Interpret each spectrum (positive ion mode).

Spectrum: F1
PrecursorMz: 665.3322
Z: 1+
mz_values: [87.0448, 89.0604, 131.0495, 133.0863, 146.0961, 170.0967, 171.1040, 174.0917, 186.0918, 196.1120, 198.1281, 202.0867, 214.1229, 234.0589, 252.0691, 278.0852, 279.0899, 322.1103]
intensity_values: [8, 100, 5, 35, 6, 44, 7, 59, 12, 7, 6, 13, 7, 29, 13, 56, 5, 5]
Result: Small ions: 89.0604 C4H9O2+, 87.0448 C4H7O2+. Possible markers: 89.0604 (polyethylene glycol unit). No confident formula. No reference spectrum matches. Elutes at 1068 s.

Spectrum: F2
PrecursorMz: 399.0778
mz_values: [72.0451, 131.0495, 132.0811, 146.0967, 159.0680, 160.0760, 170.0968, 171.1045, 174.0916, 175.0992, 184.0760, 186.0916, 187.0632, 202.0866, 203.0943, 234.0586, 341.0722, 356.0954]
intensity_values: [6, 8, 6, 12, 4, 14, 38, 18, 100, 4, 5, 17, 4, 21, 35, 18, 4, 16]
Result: Small ions: 146.0967 C10H12N+, 132.0811 C9H10N+, 72.0451 C3H6NO+. No confident formula. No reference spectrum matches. Elutes at 1069 s.

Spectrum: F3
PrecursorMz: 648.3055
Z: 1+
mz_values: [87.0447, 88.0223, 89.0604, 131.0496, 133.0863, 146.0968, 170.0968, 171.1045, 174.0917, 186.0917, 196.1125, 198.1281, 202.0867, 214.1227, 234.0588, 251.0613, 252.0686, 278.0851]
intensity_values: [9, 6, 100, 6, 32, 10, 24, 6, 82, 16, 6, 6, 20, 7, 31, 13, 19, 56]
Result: Small ions: 146.0968 C10H12N+, 89.0604 C4H9O2+, 87.0447 C4H7O2+. Possible markers: 89.0604 (polyethylene glycol unit). No confident formula. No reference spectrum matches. Elutes at 1069 s.

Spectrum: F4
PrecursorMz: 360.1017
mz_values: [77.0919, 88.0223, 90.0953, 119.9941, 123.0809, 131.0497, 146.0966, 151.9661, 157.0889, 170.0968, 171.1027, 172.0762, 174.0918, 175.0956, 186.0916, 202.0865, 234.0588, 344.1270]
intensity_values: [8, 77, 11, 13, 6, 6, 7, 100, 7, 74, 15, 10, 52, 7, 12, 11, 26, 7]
ann: [null, "C3H6NS+", null, null, "C8H11O+", "C9H7O+", "C10H12N+", null, null, null, null, "C11H10NO+", null, null, "C12H12NO+", "C12H12NO2+", "C12H12NO2S+", null]
Result: Best ion formula, uncertain: C17H18N3O4S+. Estimated probability 0.57. Elutes at 1069 s.

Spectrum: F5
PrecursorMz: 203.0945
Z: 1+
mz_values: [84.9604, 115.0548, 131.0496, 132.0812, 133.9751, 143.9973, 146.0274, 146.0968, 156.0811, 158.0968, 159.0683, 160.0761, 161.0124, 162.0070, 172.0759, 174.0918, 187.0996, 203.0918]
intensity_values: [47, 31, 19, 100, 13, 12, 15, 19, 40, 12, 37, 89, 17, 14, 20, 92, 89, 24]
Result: Small ions: 158.0968 C11H12N+, 156.0811 C11H10N+, 146.0968 C10H12N+, 132.0812 C9H10N+. No confident formula. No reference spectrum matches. Elutes at 1069 s.

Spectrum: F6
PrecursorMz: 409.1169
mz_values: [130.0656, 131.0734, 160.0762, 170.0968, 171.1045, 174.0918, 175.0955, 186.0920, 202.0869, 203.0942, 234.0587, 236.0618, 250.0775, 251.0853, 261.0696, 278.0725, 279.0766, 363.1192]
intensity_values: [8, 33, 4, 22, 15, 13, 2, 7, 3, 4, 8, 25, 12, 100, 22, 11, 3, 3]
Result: Small ions: 130.0656 C9H8N+. No confident formula. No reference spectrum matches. Elutes at 1069 s.

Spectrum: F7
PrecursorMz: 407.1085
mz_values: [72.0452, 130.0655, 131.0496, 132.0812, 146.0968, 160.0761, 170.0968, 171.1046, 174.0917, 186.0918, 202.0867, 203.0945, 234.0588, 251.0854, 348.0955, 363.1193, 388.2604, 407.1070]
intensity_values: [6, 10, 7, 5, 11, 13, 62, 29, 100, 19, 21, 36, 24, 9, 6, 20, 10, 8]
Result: Losses from the precursor: CO2 to 363.1193. Small ions: 146.0968 C10H12N+, 132.0812 C9H10N+, 130.0655 C9H8N+, 72.0452 C3H6NO+. No confident formula. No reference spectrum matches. Elutes at 1070 s.

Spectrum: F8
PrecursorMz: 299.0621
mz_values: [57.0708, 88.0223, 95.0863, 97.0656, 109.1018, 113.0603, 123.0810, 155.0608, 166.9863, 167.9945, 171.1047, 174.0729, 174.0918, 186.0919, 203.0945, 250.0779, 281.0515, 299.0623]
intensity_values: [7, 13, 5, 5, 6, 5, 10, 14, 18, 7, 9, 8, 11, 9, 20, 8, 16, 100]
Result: Losses from the precursor: H2O to 281.0515. Small ions: 97.0656 C6H9O+, 95.0863 C7H11+, 57.0708 C4H9+. No confident formula. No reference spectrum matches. Elutes at 1070 s.

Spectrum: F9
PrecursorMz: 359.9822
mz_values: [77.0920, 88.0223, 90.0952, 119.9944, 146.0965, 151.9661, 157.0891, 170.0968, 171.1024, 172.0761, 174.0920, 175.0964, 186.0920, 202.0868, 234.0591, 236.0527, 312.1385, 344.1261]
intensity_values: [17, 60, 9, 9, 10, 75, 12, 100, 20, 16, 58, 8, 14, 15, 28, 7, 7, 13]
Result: Small ions: 146.0965 C10H12N+. No confident formula. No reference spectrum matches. Elutes at 1070 s.

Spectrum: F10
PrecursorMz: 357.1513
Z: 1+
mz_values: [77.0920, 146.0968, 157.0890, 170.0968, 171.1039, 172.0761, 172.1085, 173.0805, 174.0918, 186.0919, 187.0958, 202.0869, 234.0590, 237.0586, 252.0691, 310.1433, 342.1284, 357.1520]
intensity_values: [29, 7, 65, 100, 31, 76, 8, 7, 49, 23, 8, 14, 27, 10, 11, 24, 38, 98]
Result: Small ions: 146.0968 C10H12N+. No confident formula. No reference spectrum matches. Elutes at 1070 s.

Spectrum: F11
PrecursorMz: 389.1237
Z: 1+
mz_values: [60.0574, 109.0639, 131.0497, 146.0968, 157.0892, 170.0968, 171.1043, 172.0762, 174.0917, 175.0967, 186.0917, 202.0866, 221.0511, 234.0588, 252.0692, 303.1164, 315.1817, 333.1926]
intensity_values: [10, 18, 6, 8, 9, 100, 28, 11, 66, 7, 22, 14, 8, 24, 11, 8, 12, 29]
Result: Small ions: 146.0968 C10H12N+. No confident formula. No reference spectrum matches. Elutes at 1071 s.

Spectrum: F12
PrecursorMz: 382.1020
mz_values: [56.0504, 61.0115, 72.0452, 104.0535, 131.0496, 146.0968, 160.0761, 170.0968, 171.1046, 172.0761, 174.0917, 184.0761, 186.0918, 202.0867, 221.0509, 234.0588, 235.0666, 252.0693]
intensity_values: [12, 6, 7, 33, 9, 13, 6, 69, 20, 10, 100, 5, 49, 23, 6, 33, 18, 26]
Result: Small ions: 146.0968 C10H12N+, 72.0452 C3H6NO+, 56.0504 C3H6N+. No confident formula. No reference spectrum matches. Elutes at 1071 s.

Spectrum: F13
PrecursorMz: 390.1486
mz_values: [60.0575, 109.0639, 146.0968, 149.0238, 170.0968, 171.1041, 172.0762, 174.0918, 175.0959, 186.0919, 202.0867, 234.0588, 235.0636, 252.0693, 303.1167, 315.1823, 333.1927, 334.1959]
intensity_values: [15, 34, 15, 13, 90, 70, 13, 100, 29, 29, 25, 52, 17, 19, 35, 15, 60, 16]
ann: [null, "C5H7N3+•", "C10H12N+", "C8H5O3+", null, null, "C11H10NO+", null, null, "C12H12NO+", "C12H12NO2+", "C12H12NO2S+", null, "C12H14NO3S+", "C16H19N2O2S+ loss of C3H5NO2", null, null, null]
Result: Likely formula C19H23N3O4S ([M+H]+, ion C19H24N3O4S+). Estimated probability 0.81. Elutes at 1071 s.
Ranked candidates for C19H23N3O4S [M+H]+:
CC(=O)NC(=O)C1CCCN1S(=O)(=O)c1cccc2c(N(C)C)cccc12 (in silico) 19%
not listed 81%

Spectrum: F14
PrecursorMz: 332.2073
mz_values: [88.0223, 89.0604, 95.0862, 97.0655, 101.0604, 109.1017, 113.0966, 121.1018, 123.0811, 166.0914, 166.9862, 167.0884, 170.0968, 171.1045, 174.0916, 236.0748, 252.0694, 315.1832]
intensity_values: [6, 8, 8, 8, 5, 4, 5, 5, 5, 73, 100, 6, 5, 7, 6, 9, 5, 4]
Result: Small ions: 97.0655 C6H9O+, 95.0862 C7H11+, 89.0604 C4H9O2+. No confident formula. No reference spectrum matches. Elutes at 1071 s.

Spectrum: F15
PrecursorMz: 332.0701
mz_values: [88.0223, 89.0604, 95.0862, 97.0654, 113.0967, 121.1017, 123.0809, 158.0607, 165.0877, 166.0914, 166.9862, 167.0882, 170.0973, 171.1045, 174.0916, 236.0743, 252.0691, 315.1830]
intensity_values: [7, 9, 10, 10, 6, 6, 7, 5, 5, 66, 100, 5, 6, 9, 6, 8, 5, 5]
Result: Small ions: 123.0809 C8H11O+, 121.1017 C9H13+, 113.0967 C7H13O+, 97.0654 C6H9O+, 95.0862 C7H11+, 89.0604 C4H9O2+. No confident formula. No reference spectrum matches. Elutes at 1071 s.

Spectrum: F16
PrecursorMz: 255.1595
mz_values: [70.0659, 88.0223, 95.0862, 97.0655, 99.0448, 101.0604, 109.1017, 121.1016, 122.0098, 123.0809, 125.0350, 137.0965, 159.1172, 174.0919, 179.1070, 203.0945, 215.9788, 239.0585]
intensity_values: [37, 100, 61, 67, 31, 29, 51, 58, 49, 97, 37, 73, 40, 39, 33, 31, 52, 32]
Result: Losses from the precursor: C6H10O4 to 109.1017. Small ions: 137.0965 C9H13O+, 123.0809 C8H11O+, 121.1016 C9H13+, 109.1017 C8H13+, 101.0604 C5H9O2+, 99.0448 C5H7O2+, 97.0655 C6H9O+, 95.0862 C7H11+, 70.0659 C4H8N+. Possible markers: 70.0659 (proline immonium). No confident formula. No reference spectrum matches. Elutes at 1071 s.

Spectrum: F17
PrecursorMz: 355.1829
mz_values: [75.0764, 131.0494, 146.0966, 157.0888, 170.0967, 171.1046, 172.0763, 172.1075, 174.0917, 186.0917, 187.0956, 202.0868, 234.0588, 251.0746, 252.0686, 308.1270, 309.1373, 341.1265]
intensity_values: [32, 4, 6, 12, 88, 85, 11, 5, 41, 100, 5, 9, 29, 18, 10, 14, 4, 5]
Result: Small ions: 146.0966 C10H12N+. No confident formula. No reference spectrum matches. Elutes at 1072 s.

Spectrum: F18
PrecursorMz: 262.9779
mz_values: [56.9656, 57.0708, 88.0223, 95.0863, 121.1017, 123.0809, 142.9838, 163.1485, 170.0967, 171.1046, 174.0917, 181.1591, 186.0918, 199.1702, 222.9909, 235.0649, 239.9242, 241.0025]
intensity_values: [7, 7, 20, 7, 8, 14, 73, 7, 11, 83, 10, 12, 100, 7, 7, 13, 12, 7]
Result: Small ions: 57.0708 C4H9+. No confident formula. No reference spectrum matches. Elutes at 1072 s.

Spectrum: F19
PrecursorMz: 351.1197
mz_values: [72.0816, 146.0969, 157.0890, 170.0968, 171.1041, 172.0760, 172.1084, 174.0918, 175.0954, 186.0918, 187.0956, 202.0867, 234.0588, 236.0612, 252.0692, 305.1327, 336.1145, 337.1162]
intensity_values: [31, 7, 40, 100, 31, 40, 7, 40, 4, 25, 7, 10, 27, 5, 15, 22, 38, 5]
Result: Small ions: 146.0969 C10H12N+, 72.0816 C4H10N+. Candidate ion formulas, none certain: C17H23N2O2S2+ 0.30. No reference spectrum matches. Elutes at 1072 s.

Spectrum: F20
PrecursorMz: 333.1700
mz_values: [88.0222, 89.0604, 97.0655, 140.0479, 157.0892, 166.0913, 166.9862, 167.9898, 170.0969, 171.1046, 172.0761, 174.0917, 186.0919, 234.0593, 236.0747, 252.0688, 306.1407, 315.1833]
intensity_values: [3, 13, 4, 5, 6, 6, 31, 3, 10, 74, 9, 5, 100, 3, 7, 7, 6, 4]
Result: Small ions: 89.0604 C4H9O2+. No confident formula. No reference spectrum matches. Elutes at 1072 s.

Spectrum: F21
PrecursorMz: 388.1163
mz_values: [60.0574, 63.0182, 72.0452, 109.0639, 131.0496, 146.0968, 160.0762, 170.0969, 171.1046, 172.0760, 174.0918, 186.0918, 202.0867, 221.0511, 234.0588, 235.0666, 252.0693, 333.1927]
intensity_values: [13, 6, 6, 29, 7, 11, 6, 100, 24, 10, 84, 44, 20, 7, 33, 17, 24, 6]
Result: Small ions: 146.0968 C10H12N+, 72.0452 C3H6NO+. No confident formula. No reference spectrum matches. Elutes at 1073 s.

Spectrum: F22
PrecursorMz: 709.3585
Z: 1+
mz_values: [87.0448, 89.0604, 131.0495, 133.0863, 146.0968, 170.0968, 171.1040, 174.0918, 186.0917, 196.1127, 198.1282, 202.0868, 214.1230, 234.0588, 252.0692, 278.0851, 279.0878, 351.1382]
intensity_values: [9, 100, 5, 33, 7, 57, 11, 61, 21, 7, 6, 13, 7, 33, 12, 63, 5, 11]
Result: Small ions: 146.0968 C10H12N+, 133.0863 C6H13O3+, 89.0604 C4H9O2+, 87.0448 C4H7O2+. Possible markers: 133.0863 (polyethylene glycol unit), 89.0604 (polyethylene glycol unit). No confident formula. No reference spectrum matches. Elutes at 1073 s.

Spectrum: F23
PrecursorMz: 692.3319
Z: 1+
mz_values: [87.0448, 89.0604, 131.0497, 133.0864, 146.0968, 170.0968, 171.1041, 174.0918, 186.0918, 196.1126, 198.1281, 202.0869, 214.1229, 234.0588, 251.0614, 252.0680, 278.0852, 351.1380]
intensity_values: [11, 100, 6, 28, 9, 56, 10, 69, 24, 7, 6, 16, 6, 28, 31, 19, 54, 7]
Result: Small ions: 146.0968 C10H12N+, 133.0864 C6H13O3+, 89.0604 C4H9O2+, 87.0448 C4H7O2+. Possible markers: 133.0864 (polyethylene glycol unit), 89.0604 (polyethylene glycol unit). No confident formula. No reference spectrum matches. Elutes at 1073 s.

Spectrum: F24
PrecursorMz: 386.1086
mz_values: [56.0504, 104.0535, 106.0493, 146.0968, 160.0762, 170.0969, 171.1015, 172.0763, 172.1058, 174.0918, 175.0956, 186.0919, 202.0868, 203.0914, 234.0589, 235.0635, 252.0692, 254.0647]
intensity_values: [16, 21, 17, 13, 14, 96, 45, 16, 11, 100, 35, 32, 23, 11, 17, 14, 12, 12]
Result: Small ions: 146.0968 C10H12N+, 56.0504 C3H6N+. No confident formula. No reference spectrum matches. Elutes at 1073 s.

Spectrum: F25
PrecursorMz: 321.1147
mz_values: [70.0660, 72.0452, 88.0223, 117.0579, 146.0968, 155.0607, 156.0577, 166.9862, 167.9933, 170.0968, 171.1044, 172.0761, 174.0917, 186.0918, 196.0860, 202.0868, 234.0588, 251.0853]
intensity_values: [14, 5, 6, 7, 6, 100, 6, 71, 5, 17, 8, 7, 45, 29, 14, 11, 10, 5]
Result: Small ions: 72.0452 C3H6NO+, 70.0660 C4H8N+. No confident formula. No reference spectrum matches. Elutes at 1073 s.

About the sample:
Source given for the study: environmental samples
Method: amino acid targeted analysis
Material: fracking fluid
Project: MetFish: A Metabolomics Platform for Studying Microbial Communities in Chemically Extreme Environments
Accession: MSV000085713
